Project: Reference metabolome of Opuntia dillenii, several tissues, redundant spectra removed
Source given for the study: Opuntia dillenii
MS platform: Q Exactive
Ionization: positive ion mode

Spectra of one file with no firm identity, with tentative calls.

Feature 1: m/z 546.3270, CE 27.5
# Strong [>30%]
275.2003 [C18H27O2+],349.2371 [C21H33O4+ loss of C6H15NO6]
# Medium [10-30%]
91.0547 [C7H7+],194.7740,219.0426,320.8347,339.3254 [C22H43O2+]
Interpretation: Best ion formula, uncertain: C27H48NO10+. Confidence 0.71.
Candidates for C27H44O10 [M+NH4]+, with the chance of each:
CCC=CCC1C(=O)C=CC1CCCCCCCC(=O)OCC(O)COC1OC(CO)C(O)C(O)C1O (0.17)
other (0.83)

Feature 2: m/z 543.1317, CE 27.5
# Strong [>30%]
543.1317 [C21H28NaO15+ (precursor)]
# Medium [10-30%]
381.0786 [C15H18NaO10+ loss of C6H10O5]
# Weak [<10%]
89.9012,131.8314,139.0078,161.0299,187.0186,190.0238,202.0230,232.0349 [C10H9NaO5+•],245.0492,247.0404,363.0843,383.0727
Interpretation: Best ion formula, uncertain: C21H28NaO15+. Confidence 0.66.

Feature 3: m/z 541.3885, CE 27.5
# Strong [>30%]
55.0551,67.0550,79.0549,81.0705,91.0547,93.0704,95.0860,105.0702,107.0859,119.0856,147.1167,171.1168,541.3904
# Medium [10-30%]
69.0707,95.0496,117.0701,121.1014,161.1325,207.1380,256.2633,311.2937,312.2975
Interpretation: By mass alone: 171.1168 C13H15+, 161.1325 C12H17+, 147.1167 C11H15+, 121.1014 C9H13+, 119.0856 C9H11+, 117.0701 C9H9+, 107.0859 C8H11+, 105.0702 C8H9+, 95.0860 C7H11+, 95.0496 C6H7O+, 93.0704 C7H9+, 91.0547 C7H7+, 81.0705 C6H9+, 79.0549 C6H7+.

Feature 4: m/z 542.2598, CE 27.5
# Strong [>30%]
137.0597 [C8H9O2+]
# Medium [10-30%]
85.0290 [C4H5O2+],133.0647 [C9H9O+],163.0754 [C10H11O2+],295.1324 [C19H19O3+],327.1590
# Weak [<10%]
70.0660,86.0970,91.0546,95.0860 [C7H11+],97.0289 [C5H5O2+],103.0543 [C8H7+],105.0703 [C8H9+],109.1016 [C8H13+],121.0650 [C8H9O+],131.0490 [C9H7O+],135.0805 [C9H11O+],149.0597 [C9H9O2+],151.0758 [C9H11O2+],201.1121 [C10H17O4+],209.0812 [C11H13O4+],211.0967 [C11H15O4+]
Interpretation: Tentatively Secoisolariciresinol monoglucoside, COc1cc(CC(CO)C(COC2OC(CO)C(O)C(O)C2O)Cc2ccc(O)c(OC)c2)ccc1O or a related isomer (C26H36O11, [M+NH4]+). Likely class: Lignan glycosides. Confidence 0.51.
Candidates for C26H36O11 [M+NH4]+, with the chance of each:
Secoisolariciresinol monoglucoside, COc1cc(CC(CO)C(COC2OC(CO)C(O)C(O)C2O)Cc2ccc(O)c(OC)c2)ccc1O (0.22)
COc1cc(CC(CO)C(CO)Cc2ccc(OC3OC(CO)C(O)C(O)C3O)c(OC)c2)ccc1O (0.03)
other (0.75)

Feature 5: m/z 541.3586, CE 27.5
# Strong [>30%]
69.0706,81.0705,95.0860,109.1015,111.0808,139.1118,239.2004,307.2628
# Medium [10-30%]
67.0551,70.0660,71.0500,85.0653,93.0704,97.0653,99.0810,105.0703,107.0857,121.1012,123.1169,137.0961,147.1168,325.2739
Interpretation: By mass alone: 147.1168 C11H15+, 139.1118 C9H15O+, 137.0961 C9H13O+, 123.1169 C9H15+, 121.1012 C9H13+, 111.0808 C7H11O+, 109.1015 C8H13+, 107.0857 C8H11+, 105.0703 C8H9+, 99.0810 C6H11O+, 97.0653 C6H9O+, 95.0860 C7H11+, 93.0704 C7H9+, 85.0653 C5H9O+.

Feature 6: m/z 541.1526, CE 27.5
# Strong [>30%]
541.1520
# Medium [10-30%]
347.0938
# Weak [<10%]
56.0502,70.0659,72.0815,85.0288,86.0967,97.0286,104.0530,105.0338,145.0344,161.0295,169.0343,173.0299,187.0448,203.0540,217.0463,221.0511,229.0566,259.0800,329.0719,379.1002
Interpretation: Precursor loses C6H10O5 to 379.1002. By mass alone: 97.0286 C5H5O2+, 86.0967 C5H12N+, 85.0288 C4H5O2+.

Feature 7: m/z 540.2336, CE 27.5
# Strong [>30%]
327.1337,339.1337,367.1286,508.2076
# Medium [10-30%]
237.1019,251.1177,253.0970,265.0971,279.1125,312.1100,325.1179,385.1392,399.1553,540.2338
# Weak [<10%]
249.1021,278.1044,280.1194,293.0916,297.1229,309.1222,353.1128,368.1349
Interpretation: Ranked ion formulas (unconfirmed): C28H34N3O8+ (score 0.41, explains 91%); C24H40NNaO9P+ (score 0.33, explains 100%). Precursor loses CH4O to 508.2076.

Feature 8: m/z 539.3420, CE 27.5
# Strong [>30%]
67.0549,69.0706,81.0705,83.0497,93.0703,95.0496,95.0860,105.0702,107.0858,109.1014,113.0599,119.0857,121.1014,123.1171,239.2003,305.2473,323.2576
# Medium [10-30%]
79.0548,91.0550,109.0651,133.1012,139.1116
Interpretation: By mass alone: 139.1116 C9H15O+, 133.1012 C10H13+, 123.1171 C9H15+, 121.1014 C9H13+, 119.0857 C9H11+, 113.0599 C6H9O2+, 109.1014 C8H13+, 109.0651 C7H9O+, 107.0858 C8H11+, 105.0702 C8H9+, 95.0860 C7H11+, 95.0496 C6H7O+, 93.0703 C7H9+, 83.0497 C5H7O+, 81.0705 C6H9+, 79.0548 C6H7+.

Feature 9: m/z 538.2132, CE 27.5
# Strong [>30%]
105.0338 [C7H5O+],197.0808 [C10H13O4+]
# Medium [10-30%]
70.0658,85.0290 [C4H5O2+],120.0808,125.0960 [C8H13O+],179.0703 [C10H11O3+]
# Weak [<10%]
69.0341 [C4H5O+],72.0814,84.0813,86.0971,95.0495 [C6H7O+],97.0290 [C5H5O2+],105.0703,122.0271,123.0440 [C7H7O2+],127.0390,129.1020,136.0752,137.0597 [C8H9O2+],145.0497 [C6H9O4+],177.0545 [C10H9O3+]
Interpretation: Best ion formula, uncertain: C22H36NO14+. Confidence 0.51.

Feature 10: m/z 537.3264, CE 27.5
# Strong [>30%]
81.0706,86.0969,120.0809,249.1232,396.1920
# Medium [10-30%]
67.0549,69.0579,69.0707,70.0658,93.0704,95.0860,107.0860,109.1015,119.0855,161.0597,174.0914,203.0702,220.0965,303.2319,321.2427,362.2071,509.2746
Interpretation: By mass alone: 120.0809 C8H10N+, 119.0855 C9H11+, 109.1015 C8H13+, 107.0860 C8H11+, 95.0860 C7H11+, 93.0704 C7H9+, 86.0969 C5H12N+.

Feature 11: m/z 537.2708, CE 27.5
# Strong [>30%]
86.0970 [C5H12N+],120.0809 [C8H10N+],220.0967 [C12H14NO3+],249.1233 [C13H17N2O3+],390.2019 [C20H28N3O5+ loss of C9H9NO]
# Medium [10-30%]
69.0581,124.0394 [C6H6NO2+],161.0598 [C10H9O2+],174.0913 [C11H12NO+],203.0702 [C12H11O3+],362.2071 [C19H28N3O4+ loss of C10H9NO2],537.2707 [C29H37N4O6+ (precursor)]
# Weak [<10%]
68.0503 [C4H6N+],70.0659,81.0704,103.0546 [C8H7+],137.0600,138.1278,203.1176 [C12H15N2O+],232.0969 [C13H14NO3+],243.1133,424.1852
Interpretation: C29H37N4O6+; most likely C29H36N4O6 as [M+H]+. No structure assigned. Likely class: Carboxylic acids and derivatives. Confidence 0.79.

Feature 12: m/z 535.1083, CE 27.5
# Strong [>30%]
287.0547 [C15H11O6+]
# Medium [10-30%]
85.0290 [C4H5O2+]
# Weak [<10%]
53.0394,55.0187,69.0343 [C4H5O+],70.0659,81.0341 [C5H5O+],84.0814,86.0969,87.0082 [C3H3O3+],97.0288 [C5H5O2+],99.0445,105.0184,109.0287 [C6H5O2+],121.0284,127.0390 [C6H7O3+],137.0596,145.0495,153.0183,159.0289 [C6H7O5+],165.0177,258.0525
Interpretation: [M+H]+ of C24H22O14; probably UNII-Y21Y84KXUM, O=C(O)CC(=O)OCC1OC(Oc2c(-c3ccc(O)cc3)oc3cc(O)cc(O)c3c2=O)C(O)C(O)C1O or a near isomer. Likely class: Flavonoids. Confidence 0.75.
Candidates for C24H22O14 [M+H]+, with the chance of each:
UNII-Y21Y84KXUM, O=C(O)CC(=O)OCC1OC(Oc2c(-c3ccc(O)cc3)oc3cc(O)cc(O)c3c2=O)C(O)C(O)C1O (0.75)
other (0.25)

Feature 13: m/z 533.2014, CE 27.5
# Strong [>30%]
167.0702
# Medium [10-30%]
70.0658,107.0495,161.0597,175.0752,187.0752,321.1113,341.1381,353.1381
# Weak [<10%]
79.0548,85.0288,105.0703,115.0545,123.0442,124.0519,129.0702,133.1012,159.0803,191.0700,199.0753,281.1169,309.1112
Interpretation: Precursor loses C6H12O6 to 353.1381. By mass alone: 159.0803 C11H11O+, 133.1012 C10H13+, 129.0702 C10H9+, 123.0442 C7H7O2+, 115.0545 C9H7+, 107.0495 C7H7O+, 105.0703 C8H9+, 85.0288 C4H5O2+, 79.0548 C6H7+.

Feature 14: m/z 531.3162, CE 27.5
# Strong [>30%]
55.0551 [C4H7+],67.0550 [C5H7+],81.0705 [C6H9+],83.0861 [C6H11+],277.2162 [C18H29O2+],351.2527 [C21H35O4+ loss of C6H12O6]
# Medium [10-30%]
61.0292 [C2H5O2+],69.0706 [C5H9+],79.0549 [C6H7+],85.0290 [C4H5O2+],91.0547 [C7H7+],93.0704 [C7H9+],95.0860 [C7H11+],105.0703 [C8H9+],107.0858 [C8H11+],111.0808 [C7H11O+],119.0857 [C9H11+],121.1014 [C9H13+],133.1012 [C10H13+],147.1169 [C11H15+],149.1325 [C11H17+],369.2634 [C21H37O5+ loss of C6H10O5]
Interpretation: A weak lead: MGMG 18:3;O, C27H46O10, [M+H]+. Confidence 0.52.

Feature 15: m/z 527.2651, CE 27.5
# Strong [>30%]
70.0659 [C4H8N+],120.0809 [C8H10N+],121.0650 [C8H9O+],172.1120 [C12H14N+]
# Medium [10-30%]
91.0547 [C7H7+],115.0869 [C5H11N2O+],118.0653 [C8H8N+],125.0710 [C6H9N2O+],146.0600 [C9H8NO+],216.1255 [C13H16N2O+•],221.0961 [C16H13O+],238.1225 [C16H16NO+],285.1596 [C17H21N2O2+],385.1907 [C25H25N2O2+ loss of C6H10N2O2],458.2071 [C27H28N3O4+ loss of C4H7N],499.2706 [C30H35N4O3+ loss of CO],527.2657 [C31H35N4O4+ (precursor)]
# Weak [<10%]
103.0544 [C8H7+],138.0913 [C8H12NO+],217.1335 [C13H17N2O+],243.1128 [C14H15N2O2+],311.1386 [C18H19N2O3+]
Interpretation: Best ion formula, uncertain: C31H35N4O4+. Confidence 0.55.

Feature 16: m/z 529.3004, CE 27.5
# Strong [>30%]
55.0550 [C4H7+],61.0292 [C2H5O2+],67.0549 [C5H7+],81.0706 [C6H9+],91.0547 [C7H7+],93.0703 [C7H9+],105.0703 [C8H9+],275.2004 [C18H27O2+],349.2374 [C21H33O4+ loss of C6H12O6],367.2463
# Medium [10-30%]
79.0548 [C6H7+],83.0862 [C6H11+],85.0290 [C4H5O2+],95.0861 [C7H11+],107.0856 [C8H11+],121.1012 [C9H13+],131.0854 [C10H11+],133.1014 [C10H13+],145.1013 [C11H13+],149.0962 [C10H13O+],163.1117 [C11H15O+],257.1898 [C18H25O+]
Interpretation: C27H45O10+; most likely C27H44O10 as [M+H]+. No structure assigned. Confidence 0.79.

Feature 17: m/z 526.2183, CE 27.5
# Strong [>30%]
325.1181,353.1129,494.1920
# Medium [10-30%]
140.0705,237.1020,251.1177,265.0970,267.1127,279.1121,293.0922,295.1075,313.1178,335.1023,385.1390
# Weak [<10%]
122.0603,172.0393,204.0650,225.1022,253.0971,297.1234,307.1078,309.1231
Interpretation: Ranked ion formulas (unconfirmed): C27H32N3O8+ (score 0.41, explains 94%). Precursor loses CH4O to 494.1920. By mass alone: 140.0705 C7H10NO2+, 122.0603 C7H8NO+.

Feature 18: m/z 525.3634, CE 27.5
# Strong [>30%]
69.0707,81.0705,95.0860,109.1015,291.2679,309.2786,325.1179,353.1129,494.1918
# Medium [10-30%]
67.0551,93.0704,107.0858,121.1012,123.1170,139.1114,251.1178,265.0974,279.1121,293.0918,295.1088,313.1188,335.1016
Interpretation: By mass alone: 139.1114 C9H15O+, 123.1170 C9H15+, 121.1012 C9H13+, 109.1015 C8H13+, 107.0858 C8H11+, 95.0860 C7H11+, 93.0704 C7H9+, 81.0705 C6H9+.

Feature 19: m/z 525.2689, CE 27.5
# Strong [>30%]
121.1014 [C9H13+],133.1012 [C10H13+],259.2053 [C18H27O+],277.2158 [C18H29O2+]
# Medium [10-30%]
79.0549 [C6H7+],81.0704 [C6H9+],83.0497 [C5H7O+],91.0546 [C7H7+],93.0704 [C7H9+],95.0859 [C7H11+],105.0701 [C8H9+],107.0860 [C8H11+],109.1014 [C8H13+],119.0857 [C9H11+],137.0962 [C9H13O+],175.1483 [C13H19+]
# Weak [<10%]
55.0551 [C4H7+],85.0291 [C4H5O2+],123.1170 [C9H15+],147.1172 [C11H15+],151.1114 [C10H15O+],203.1424 [C14H19O+]
Interpretation: Best ion formula, uncertain: C27H41O10+. Confidence 0.81.

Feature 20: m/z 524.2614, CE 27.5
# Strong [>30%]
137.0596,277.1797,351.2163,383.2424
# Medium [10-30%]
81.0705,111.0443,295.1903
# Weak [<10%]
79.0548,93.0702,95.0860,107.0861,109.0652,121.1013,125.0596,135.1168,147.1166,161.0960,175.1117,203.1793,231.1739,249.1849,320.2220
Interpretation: Ranked ion formulas (unconfirmed): C28H39NNaO7+ (score 0.14, explains 96%). Precursor loses C2H8NO4P to 383.2424. By mass alone: 161.0960 C11H13O+, 147.1166 C11H15+, 125.0596 C7H9O2+, 111.0443 C6H7O2+, 109.0652 C7H9O+, 81.0705 C6H9+.

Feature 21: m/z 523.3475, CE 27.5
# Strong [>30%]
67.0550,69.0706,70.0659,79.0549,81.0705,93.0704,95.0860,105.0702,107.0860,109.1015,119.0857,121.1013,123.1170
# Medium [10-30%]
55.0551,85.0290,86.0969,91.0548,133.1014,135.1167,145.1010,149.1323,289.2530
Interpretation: By mass alone: 149.1323 C11H17+, 145.1010 C11H13+, 135.1167 C10H15+, 133.1014 C10H13+, 123.1170 C9H15+, 121.1013 C9H13+, 119.0857 C9H11+, 109.1015 C8H13+, 107.0860 C8H11+, 105.0702 C8H9+, 95.0860 C7H11+, 93.0704 C7H9+, 91.0548 C7H7+, 86.0969 C5H12N+, 85.0290 C4H5O2+, 81.0705 C6H9+.

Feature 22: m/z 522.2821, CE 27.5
# Strong [>30%]
337.2733 [C21H37O3+ loss of C3H8NO6P]
# Medium [10-30%]
55.0551 [C4H7+],67.0550 [C5H7+],69.0706 [C5H9+],81.0705 [C6H9+],95.0860 [C7H11+],184.0733 [C5H15NO4P+]
# Weak [<10%]
57.0343 [C3H5O+],79.0548 [C6H7+],83.0862 [C6H11+],86.0971 [C5H12N+],88.0398 [C3H6NO2+],91.0547,93.0703 [C7H9+],97.1015,98.9845 [H4O4P+],104.1072 [C5H14NO+],105.0701,107.0857,109.1015 [C8H13+],124.9997,185.0765
Interpretation: Probably LPS 18:2, C24H44NO9P, as [M+H]+. Confidence 0.83.
